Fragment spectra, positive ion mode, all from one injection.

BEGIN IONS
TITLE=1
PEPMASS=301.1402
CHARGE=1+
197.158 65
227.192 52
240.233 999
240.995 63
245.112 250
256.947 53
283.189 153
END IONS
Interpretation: Ion formula C16H22NaO4+; adduct and structure open. Another ion of the same compound would help confirm this. Eluted at 14.9 min.

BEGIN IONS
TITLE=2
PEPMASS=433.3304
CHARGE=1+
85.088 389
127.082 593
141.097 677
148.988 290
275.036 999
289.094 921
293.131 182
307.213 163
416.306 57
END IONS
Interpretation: Ion formula probably C27H45O4+. A better scan would help confirm this. Some main peaks are unassigned, so the spectrum may be mixed. Eluted at 15.0 min.

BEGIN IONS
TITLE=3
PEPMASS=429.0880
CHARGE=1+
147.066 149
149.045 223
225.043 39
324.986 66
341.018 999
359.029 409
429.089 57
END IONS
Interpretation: Likely siloxane background ion. Confidence 0.95. Eluted at 15.2 min.

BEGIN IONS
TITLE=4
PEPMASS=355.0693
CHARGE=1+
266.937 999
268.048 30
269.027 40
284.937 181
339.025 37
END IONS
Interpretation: Likely siloxane background ion. A better scan would help confirm this. Confidence 0.93. Eluted at 15.2 min.

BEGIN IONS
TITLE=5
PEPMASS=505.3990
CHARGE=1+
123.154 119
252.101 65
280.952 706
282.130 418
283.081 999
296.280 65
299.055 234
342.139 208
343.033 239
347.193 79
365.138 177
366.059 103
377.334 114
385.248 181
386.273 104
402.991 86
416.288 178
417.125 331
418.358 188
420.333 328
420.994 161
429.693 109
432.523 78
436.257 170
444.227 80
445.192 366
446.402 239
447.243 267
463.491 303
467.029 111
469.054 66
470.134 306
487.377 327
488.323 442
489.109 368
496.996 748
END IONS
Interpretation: Ion formula probably C30H53N2O4+. A better scan would help confirm this. Some main peaks are unassigned, so the spectrum may be mixed. Eluted at 15.2 min.

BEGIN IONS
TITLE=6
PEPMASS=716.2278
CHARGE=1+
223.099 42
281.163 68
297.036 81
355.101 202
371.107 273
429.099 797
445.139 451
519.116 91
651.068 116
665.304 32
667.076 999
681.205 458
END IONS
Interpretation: Likely siloxane background ion. A better scan would help confirm this. Confidence 0.93. Eluted at 15.2 min.

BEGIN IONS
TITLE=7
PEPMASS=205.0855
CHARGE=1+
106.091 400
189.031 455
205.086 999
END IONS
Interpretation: Ion formula probably C12H13O3+. A better scan would help confirm this. Eluted at 15.3 min.

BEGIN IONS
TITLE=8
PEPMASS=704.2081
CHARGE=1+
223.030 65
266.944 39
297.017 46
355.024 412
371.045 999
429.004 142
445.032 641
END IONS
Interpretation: Likely siloxane background ion. A better scan would help confirm this. Confidence 0.93. Eluted at 15.4 min.

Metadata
Acquired on: LTQ Velos ETD
Sample: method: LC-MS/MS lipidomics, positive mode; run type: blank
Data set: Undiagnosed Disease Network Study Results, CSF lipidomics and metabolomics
